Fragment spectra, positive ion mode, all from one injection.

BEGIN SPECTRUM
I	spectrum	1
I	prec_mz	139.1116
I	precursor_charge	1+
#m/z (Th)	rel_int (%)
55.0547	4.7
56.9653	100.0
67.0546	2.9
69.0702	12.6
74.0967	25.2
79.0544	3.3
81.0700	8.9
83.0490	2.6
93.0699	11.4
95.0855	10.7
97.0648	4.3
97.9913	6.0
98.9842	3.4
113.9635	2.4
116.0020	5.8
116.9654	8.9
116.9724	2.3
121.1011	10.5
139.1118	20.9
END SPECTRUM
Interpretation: The ion is C9H15O+. Much of the strong signal is not assigned to this ion. Retention 199 s.

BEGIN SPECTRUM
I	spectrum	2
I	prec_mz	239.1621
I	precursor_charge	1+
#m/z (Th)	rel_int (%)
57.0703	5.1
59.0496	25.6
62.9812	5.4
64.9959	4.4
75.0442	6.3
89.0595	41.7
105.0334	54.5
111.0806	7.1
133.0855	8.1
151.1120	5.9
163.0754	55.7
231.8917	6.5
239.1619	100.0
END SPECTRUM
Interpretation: Tentative composition C12H24NaO3+. This spectrum alone may not be enough to confirm it. Retention 204 s.

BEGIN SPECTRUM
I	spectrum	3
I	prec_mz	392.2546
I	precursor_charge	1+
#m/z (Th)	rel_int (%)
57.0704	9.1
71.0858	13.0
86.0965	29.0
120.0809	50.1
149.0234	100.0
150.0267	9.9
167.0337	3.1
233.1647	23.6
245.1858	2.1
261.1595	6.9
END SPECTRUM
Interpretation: Tentatively Leu-Phe-Ile, CCC(C)C(NC(=O)C(Cc1ccccc1)NC(=O)C(N)CC(C)C)C(=O)O or a related isomer (C21H33N3O4, [M+H]+). This scan alone may not settle the call. Confidence 0.52. Retention 207 s.
Chance of each structure for C21H33N3O4 [M+H]+: Ile-Phe-Ile, CCC(C)C(N)C(=O)NC(Cc1ccccc1)C(=O)NC(C(=O)O)C(C)CC (0.08) | Leu-Phe-Ile, CCC(C)C(NC(=O)C(Cc1ccccc1)NC(=O)C(N)CC(C)C)C(=O)O (0.06) | Leu-Phe-Leu, CC(C)CC(N)C(=O)NC(Cc1ccccc1)C(=O)NC(CC(C)C)C(=O)O (0.05) | Ile-Phe-Leu, CCC(C)C(N)C(=O)NC(Cc1ccccc1)C(=O)NC(CC(C)C)C(=O)O (0.03) | not listed (0.78)
Annotated peaks: 57.0704 C4H9+ | 71.0858 C5H11+ | 86.0965 C5H12N+ | 120.0809 C8H10N+ | 149.0234 C8H5O3+ | 233.1647 C14H21N2O+ | 261.1595 C15H21N2O2+

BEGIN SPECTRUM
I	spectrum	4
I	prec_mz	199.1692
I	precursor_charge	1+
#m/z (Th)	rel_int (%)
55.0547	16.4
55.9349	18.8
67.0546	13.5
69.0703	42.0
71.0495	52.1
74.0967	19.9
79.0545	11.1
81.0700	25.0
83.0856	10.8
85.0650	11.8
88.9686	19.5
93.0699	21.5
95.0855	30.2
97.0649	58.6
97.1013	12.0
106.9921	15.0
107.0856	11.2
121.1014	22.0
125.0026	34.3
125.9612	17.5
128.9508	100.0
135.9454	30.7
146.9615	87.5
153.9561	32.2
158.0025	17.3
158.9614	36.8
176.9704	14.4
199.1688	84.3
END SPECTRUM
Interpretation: Likely formula C12H22O2 ([M+H]+, ion C12H23O2+). Much of the strong signal is not assigned to this ion. Retention 210 s.

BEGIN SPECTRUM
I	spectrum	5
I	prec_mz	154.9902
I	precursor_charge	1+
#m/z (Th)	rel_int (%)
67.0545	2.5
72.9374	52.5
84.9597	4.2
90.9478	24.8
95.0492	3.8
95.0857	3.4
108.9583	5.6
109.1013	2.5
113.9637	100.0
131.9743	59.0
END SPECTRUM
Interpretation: Reads as inorganic or metal-containing ion. Confidence 0.80. Retention 215 s.

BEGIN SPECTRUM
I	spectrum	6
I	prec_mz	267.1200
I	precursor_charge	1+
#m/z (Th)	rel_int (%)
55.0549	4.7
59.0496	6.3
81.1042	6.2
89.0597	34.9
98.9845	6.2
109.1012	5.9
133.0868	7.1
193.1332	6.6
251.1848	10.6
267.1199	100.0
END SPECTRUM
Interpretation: Tentative composition C12H20NaO5+. Confidence 0.51. Retention 202 s.
Chance of each structure for C12H20O5 [M+Na]+: CC1(C)OCC(C2OCC3OC(C)(C)OC32)O1 (0.13) | CC1(C)OCC(C2CC3OC(C)(C)OC3O2)O1 (0.03) | not listed (0.84)
Annotated peaks: 55.0549 C4H7+ | 59.0496 C3H7O+ | 89.0597 C4H9O2+ | 109.1012 C8H13+ | 133.0868 C6H13O3+ | 267.1199 C12H20NaO5+ precursor

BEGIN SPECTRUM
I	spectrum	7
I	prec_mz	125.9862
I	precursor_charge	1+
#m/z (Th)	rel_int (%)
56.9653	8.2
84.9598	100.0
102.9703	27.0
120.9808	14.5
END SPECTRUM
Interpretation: Reads as calcium adduct ion (CaC3H4NO2+). Confidence 0.65. Retention 209 s.

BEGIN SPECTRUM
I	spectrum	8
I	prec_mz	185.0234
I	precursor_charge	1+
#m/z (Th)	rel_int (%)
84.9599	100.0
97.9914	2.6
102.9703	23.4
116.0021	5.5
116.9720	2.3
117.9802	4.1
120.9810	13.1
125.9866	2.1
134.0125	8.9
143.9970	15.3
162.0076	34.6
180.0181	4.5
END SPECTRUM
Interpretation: Reads as calcium adduct ion (CaC5H9N2O3+). Confidence 0.93. Retention 216 s.

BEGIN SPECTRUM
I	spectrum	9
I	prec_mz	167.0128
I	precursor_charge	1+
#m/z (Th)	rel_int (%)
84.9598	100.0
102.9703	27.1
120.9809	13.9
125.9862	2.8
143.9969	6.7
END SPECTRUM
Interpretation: Reads as inorganic or metal-containing ion. Confidence 0.80. Retention 206 s.

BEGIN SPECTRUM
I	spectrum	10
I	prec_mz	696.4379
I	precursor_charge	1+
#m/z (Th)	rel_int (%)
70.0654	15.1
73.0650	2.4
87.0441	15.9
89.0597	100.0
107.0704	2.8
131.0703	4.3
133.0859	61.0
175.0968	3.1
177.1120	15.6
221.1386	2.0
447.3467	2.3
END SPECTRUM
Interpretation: [M+NH4]+ of C30H62O16, probably HO-PEG15-OH, OCCOCCOCCOCCOCCOCCOCCOCCOCCOCCOCCOCCOCCOCCOCCO. Confidence 0.89. Retention 191 s.
Chance of each structure for C30H62O16 [M+NH4]+: HO-PEG15-OH, OCCOCCOCCOCCOCCOCCOCCOCCOCCOCCOCCOCCOCCOCCOCCO (0.89) | not listed (0.11)
Annotated peaks: 87.0441 C4H7O2+ | 89.0597 C4H9O2+ (piece *CCOCCO) | 131.0703 C6H11O3+ | 133.0859 C6H13O3+ (piece *CCOCCOCCO) | 177.1120 C8H17O4+ (piece *CCOCCOCCOCCO)

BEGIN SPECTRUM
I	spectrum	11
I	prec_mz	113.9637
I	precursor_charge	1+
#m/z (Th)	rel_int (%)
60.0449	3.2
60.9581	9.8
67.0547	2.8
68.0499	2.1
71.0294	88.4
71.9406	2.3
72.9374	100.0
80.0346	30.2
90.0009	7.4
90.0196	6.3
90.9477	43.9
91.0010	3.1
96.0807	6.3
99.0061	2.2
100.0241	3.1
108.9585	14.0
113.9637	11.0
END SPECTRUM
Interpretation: Reads as iron adduct ion (FeC2H4NO+). Confidence 0.97. Retention 208 s.

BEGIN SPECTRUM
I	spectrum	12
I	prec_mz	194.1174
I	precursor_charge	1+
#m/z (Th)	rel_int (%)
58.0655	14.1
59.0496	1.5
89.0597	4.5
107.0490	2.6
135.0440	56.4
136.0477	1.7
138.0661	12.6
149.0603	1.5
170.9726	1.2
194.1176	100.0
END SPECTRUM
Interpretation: Tentatively (4-carboxyphenyl)methyl-trimethylazanium, C[N+](C)(C)Cc1ccc(C(=O)O)cc1 (C11H16NO2, [M]+). Confidence 0.56. Retention 195 s.
Chance of each structure for C11H16NO2 [M]+: (4-carboxyphenyl)methyl-trimethylazanium, C[N+](C)(C)Cc1ccc(C(=O)O)cc1 (0.56) | (3-carboxyphenyl)methyl-trimethylazanium, C[N+](C)(C)Cc1cccc(C(=O)O)c1 (0.06) | not listed (0.38)
Annotated peaks: 58.0655 C3H8N+ | 107.0490 C7H7O+ | 135.0440 C8H7O2+ | 194.1176 C11H16NO2+ precursor

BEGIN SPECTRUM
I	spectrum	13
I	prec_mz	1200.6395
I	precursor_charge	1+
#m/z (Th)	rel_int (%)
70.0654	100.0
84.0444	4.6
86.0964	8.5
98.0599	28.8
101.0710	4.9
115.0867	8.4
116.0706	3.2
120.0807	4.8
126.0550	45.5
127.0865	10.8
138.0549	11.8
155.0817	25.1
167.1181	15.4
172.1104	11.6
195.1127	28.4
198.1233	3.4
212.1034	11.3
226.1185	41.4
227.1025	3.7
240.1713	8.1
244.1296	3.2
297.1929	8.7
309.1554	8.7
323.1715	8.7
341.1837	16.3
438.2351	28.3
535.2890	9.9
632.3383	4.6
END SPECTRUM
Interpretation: Tentative composition C59H86N13O14+. Confidence 0.53. Retention 198 s.
Annotated peaks: 70.0654 C4H8N+ | 84.0444 C4H6NO+ | 86.0964 C5H12N+ | 98.0599 C5H8NO+ | 101.0710 C4H9N2O+ | 115.0867 C5H11N2O+ | 120.0807 C8H10N+ | 126.0550 C6H8NO2+ | 127.0865 C6H11N2O+ | 138.0549 C7H8NO2+ | 155.0817 C7H11N2O2+ | 167.1181 C9H15N2O+ | 195.1127 C10H15N2O2+ | 212.1034 C9H14N3O3+ | 226.1185 C10H16N3O3+ | 240.1713 C12H22N3O2+ | 297.1929 C14H25N4O3+

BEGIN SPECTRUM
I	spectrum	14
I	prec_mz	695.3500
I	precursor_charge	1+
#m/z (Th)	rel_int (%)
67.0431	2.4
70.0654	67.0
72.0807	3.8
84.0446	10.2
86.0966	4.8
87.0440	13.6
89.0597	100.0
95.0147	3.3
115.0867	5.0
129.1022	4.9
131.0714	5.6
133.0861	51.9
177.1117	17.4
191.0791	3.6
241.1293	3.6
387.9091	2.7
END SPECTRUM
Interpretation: Low-mass fragments fit 89.0597 C4H9O2+, 87.0440 C4H7O2+, 84.0446 C4H6NO+, 70.0654 C4H8N+. No formula scored well. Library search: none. Retention 190 s.

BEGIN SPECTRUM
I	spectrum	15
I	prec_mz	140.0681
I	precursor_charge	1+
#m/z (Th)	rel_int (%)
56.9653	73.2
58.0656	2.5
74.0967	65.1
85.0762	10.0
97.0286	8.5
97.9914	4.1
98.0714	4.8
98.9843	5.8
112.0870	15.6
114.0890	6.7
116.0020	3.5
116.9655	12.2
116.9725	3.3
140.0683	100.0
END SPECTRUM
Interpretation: No formula scored well. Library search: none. Retention 213 s.

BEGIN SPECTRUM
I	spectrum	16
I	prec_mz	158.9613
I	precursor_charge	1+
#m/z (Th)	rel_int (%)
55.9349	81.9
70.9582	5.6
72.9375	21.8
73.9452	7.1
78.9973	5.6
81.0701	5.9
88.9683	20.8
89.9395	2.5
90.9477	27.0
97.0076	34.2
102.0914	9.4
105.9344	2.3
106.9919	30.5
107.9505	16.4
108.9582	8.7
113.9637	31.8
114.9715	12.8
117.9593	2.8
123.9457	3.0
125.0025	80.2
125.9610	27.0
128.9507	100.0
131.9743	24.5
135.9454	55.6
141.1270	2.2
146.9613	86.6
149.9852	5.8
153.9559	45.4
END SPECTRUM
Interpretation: Reads as inorganic or metal-containing ion. Confidence 0.80. Retention 188 s.

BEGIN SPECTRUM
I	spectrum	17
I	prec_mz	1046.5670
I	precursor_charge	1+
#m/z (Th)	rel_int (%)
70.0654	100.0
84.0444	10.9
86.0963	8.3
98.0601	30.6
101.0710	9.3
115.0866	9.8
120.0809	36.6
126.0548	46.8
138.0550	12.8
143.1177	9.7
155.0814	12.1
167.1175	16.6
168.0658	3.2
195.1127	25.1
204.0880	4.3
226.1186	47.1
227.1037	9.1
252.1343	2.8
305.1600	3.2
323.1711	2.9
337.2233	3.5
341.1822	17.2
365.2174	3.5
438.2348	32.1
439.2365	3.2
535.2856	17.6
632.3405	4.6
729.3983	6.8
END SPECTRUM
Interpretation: Low-mass fragments fit 120.0809 C8H10N+, 115.0866 C5H11N2O+, 101.0710 C4H9N2O+, 86.0963 C5H12N+, 84.0444 C4H6NO+, 70.0654 C4H8N+. No formula scored well. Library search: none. Retention 197 s.

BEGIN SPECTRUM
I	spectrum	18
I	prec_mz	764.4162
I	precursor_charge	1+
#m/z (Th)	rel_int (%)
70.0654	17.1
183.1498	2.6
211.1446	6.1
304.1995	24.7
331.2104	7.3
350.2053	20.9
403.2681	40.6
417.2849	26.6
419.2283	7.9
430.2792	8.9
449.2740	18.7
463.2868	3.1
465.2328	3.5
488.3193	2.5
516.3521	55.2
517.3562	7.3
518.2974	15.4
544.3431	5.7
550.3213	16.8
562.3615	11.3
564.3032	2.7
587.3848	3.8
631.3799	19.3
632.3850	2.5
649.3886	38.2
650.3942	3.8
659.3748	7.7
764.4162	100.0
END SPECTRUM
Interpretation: Likely formula C34H59N7O11 ([M+Na]+, ion C34H59N7NaO11+). Confidence 0.81. Retention 193 s.
Annotated peaks: 70.0654 C4H8N+ | 183.1498 C10H19N2O+ | 764.4162 C34H59N7NaO11+ precursor

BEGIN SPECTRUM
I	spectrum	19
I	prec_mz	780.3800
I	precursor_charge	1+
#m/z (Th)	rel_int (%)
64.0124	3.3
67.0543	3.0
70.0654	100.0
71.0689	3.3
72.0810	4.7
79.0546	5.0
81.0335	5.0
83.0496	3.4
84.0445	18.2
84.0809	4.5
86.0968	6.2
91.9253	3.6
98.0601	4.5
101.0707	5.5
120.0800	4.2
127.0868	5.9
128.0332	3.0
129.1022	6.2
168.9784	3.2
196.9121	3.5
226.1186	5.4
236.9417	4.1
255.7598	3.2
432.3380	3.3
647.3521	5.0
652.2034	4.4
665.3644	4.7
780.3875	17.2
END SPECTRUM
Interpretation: Low-mass fragments fit 101.0707 C4H9N2O+, 86.0968 C5H12N+, 84.0445 C4H6NO+, 70.0654 C4H8N+. No formula scored well. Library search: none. Retention 193 s.

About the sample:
Source: Homo sapiens
MS platform: Q Exactive
This injection: time: 19:00 h; extract: 80% methanol; material: saliva
Dataset: SEED - Saliva Dataset
Keywords: saliva, human, SEED
MassIVE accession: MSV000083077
